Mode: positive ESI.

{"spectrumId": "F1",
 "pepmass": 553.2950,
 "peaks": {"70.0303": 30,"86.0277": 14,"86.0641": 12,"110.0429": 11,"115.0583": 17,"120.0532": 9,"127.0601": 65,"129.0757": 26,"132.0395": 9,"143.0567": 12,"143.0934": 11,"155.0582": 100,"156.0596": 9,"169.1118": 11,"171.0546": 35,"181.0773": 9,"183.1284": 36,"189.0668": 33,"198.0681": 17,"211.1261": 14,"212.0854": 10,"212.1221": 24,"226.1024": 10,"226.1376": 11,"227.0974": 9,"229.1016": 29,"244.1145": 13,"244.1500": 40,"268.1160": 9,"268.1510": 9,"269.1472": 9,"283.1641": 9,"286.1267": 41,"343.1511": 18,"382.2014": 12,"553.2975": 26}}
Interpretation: No formula scored well. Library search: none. Retention time: 146 s.

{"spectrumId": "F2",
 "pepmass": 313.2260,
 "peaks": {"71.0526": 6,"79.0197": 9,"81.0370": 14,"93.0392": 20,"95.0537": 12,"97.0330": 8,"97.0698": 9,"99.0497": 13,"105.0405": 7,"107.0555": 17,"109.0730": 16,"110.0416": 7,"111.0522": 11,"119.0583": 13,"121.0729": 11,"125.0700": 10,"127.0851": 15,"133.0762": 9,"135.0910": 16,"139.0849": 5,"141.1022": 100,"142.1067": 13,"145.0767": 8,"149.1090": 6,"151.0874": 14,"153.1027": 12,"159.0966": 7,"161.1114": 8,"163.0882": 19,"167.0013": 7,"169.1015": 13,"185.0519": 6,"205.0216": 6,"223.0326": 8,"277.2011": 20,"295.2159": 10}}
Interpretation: Mass differences fit H2O to 295.2159. Low-mass fragments fit 169.1015 C13H13+, 153.1027 C8H13N2O+, 141.1022 C7H13N2O+, 133.0762 C8H9N2+. No formula scored well. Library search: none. Retention time: 246 s.

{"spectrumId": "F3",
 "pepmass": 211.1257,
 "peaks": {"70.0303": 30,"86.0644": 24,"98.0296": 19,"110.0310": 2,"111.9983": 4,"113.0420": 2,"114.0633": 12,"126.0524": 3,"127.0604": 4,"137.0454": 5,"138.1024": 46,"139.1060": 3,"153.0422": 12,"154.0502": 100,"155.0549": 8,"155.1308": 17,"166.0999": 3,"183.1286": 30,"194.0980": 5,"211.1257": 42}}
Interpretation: No formula scored well. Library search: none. Retention time: 158 s.

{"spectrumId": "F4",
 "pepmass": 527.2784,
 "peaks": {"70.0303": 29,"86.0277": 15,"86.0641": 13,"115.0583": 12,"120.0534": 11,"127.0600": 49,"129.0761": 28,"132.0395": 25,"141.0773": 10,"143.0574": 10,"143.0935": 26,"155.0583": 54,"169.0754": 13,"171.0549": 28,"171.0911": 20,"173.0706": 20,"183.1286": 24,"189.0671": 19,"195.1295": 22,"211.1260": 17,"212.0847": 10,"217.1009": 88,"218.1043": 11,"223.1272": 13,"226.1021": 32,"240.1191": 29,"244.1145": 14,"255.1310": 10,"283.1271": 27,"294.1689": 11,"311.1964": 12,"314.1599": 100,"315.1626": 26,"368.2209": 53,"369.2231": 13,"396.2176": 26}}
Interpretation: Low-mass fragments fit 171.0911 C11H11N2+, 141.0773 C5H9N4O+. No formula scored well. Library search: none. Retention time: 150 s.

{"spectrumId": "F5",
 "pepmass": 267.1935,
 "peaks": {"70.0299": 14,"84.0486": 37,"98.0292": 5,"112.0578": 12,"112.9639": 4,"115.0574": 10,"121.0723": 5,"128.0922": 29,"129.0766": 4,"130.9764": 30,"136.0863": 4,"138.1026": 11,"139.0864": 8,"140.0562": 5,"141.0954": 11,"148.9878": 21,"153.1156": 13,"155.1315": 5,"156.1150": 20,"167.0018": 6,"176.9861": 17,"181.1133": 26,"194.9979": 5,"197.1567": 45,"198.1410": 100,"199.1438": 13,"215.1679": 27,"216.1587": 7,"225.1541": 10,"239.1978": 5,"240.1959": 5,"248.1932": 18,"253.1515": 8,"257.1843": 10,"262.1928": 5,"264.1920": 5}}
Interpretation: Low-mass fragments fit 138.1026 C7H12N3+. No formula scored well. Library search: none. Retention time: 234 s.

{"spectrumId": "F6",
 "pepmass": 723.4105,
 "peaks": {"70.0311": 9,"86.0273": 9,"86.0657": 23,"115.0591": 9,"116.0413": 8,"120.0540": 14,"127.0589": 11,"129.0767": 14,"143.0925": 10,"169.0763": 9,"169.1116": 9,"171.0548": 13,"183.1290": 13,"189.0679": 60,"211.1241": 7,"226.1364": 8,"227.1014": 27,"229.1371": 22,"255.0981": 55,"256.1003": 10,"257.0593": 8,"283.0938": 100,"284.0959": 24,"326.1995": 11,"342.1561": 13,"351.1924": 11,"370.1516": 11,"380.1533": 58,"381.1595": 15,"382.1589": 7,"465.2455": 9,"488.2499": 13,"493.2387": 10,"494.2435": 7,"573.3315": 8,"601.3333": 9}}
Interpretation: Low-mass fragments fit 169.0763 C11H9N2+, 143.0925 C5H11N4O+. No formula scored well. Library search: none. Retention time: 242 s.

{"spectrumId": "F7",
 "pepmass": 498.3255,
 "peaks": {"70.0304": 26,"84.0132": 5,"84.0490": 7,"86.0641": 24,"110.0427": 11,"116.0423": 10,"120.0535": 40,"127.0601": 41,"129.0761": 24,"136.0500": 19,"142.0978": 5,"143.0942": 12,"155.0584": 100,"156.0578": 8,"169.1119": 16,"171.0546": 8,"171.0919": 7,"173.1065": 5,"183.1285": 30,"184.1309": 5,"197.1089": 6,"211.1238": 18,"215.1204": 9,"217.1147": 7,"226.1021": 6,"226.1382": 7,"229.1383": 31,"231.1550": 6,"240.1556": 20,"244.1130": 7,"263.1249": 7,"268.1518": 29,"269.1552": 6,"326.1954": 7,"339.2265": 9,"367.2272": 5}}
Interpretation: Low-mass fragments fit 171.0919 C11H11N2+, 142.0978 C6H12N3O+, 136.0500 C6H6N3O+. No formula scored well. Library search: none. Retention time: 185 s.

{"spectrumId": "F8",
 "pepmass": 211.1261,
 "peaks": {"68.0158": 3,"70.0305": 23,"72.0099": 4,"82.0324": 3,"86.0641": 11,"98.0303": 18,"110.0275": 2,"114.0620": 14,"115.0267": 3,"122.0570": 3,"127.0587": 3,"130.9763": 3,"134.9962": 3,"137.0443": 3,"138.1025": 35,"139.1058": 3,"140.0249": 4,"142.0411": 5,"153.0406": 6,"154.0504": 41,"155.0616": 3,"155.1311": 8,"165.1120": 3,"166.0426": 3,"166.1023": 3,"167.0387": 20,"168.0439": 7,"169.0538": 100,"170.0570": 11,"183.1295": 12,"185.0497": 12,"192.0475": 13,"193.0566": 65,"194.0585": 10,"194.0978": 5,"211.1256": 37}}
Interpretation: No formula scored well. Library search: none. Retention time: 239 s.

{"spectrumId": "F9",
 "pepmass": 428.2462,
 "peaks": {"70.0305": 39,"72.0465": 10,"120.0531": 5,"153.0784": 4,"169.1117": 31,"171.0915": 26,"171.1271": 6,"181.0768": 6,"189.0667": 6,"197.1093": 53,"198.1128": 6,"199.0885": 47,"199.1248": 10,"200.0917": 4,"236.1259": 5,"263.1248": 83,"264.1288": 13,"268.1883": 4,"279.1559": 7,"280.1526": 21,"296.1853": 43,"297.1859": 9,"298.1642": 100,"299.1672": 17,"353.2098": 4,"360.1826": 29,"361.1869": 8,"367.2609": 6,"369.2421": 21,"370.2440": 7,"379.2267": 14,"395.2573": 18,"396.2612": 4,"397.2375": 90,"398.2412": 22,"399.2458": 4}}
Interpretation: Mass differences fit C5H8 to 360.1826. Low-mass fragments fit 171.0915 C11H11N2+. No formula scored well. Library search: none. Retention time: 203 s.

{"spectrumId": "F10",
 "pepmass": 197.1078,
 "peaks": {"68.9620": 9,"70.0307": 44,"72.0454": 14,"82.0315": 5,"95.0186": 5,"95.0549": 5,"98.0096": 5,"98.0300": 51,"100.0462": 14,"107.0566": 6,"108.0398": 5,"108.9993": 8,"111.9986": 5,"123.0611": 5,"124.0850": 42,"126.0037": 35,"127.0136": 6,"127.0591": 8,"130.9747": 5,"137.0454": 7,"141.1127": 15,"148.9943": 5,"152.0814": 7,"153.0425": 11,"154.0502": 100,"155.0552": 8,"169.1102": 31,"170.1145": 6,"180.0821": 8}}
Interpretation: No formula scored well. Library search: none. Retention time: 242 s.

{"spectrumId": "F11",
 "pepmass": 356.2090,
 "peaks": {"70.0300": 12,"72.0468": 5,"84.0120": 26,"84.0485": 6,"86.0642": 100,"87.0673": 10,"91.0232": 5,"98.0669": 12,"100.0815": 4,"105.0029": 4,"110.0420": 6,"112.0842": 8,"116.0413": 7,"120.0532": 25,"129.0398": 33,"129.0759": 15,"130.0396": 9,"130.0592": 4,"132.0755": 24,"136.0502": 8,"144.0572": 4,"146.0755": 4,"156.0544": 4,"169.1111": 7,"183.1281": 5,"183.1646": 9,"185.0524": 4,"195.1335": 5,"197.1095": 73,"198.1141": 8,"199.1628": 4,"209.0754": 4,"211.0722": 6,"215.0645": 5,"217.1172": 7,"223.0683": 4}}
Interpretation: Low-mass fragments fit 136.0502 C6H6N3O+, 130.0396 C7H4N3+. No formula scored well. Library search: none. Retention time: 189 s.

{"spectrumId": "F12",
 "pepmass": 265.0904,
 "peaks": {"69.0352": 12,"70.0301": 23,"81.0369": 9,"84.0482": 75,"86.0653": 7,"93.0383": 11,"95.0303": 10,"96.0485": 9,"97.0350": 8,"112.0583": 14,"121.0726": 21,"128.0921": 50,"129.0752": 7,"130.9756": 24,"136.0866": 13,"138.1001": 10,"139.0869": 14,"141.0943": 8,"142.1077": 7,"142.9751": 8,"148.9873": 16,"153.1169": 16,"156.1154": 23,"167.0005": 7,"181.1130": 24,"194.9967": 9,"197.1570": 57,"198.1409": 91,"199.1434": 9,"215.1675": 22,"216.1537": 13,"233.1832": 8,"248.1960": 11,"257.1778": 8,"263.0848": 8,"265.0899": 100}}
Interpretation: Low-mass fragments fit 139.0869 C7H11N2O+, 136.0866 C7H10N3+. No formula scored well. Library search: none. Retention time: 248 s.

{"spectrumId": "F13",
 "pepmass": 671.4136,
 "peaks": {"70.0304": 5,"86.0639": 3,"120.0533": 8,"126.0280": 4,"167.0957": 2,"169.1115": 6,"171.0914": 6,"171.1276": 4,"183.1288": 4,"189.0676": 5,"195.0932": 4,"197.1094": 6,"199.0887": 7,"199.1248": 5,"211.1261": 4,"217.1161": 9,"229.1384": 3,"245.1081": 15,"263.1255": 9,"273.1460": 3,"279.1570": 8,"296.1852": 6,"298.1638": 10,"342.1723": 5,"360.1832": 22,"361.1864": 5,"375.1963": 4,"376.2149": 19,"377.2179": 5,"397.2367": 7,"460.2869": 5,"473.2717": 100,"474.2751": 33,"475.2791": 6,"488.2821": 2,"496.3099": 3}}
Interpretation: Tentative composition C35H55N6O7+. This spectrum alone may not be enough to confirm it. Confidence 0.70. Retention time: 207 s.
Peak assignments: 473.2717 C20H37N6O7+; 397.2367 C25H33O4+; 376.2149 C24H28N2O2+•; 360.1832 C23H24N2O2+•; 298.1638 C13H22N4O4+•; 296.1852 C16H26NO4+; 279.1570 C12H19N6O2+; 263.1255 C11H15N6O2+; 245.1081 C17H13N2+; 171.0914 C11H11N2+

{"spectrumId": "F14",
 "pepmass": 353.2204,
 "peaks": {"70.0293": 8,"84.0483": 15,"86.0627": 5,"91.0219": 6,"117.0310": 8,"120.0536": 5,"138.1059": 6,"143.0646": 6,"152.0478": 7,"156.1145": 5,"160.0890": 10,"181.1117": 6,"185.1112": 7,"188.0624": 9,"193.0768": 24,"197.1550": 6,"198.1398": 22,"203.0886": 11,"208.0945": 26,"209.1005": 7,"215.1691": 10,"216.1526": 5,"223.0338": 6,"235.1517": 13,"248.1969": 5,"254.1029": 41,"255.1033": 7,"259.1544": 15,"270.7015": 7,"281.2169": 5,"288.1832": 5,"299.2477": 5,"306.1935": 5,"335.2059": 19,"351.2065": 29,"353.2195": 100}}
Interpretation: Low-mass fragments fit 70.0293 C3H4NO+. No formula scored well. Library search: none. Retention time: 245 s.

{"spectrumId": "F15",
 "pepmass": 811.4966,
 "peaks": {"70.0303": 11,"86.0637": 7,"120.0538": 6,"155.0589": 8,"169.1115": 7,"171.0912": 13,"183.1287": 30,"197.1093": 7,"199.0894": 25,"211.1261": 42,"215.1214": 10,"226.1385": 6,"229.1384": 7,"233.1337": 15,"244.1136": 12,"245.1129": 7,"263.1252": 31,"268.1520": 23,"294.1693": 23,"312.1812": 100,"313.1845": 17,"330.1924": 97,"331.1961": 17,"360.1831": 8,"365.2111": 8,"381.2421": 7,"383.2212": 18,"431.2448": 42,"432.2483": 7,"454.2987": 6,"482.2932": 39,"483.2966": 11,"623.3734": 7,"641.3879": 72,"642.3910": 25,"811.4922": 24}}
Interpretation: Low-mass fragments fit 171.0912 C11H11N2+. No formula scored well. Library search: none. Retention time: 187 s.

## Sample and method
Organism listed for the study: Skin microbe isolates
Instrument: impact HD
Sample: extract: SPE HLB, 100% MeOH elution; setting: human skin isolate; medium: TSB; material: culture extract of skin isolate
Title: Human Skin Microbiome Isolates
Keywords: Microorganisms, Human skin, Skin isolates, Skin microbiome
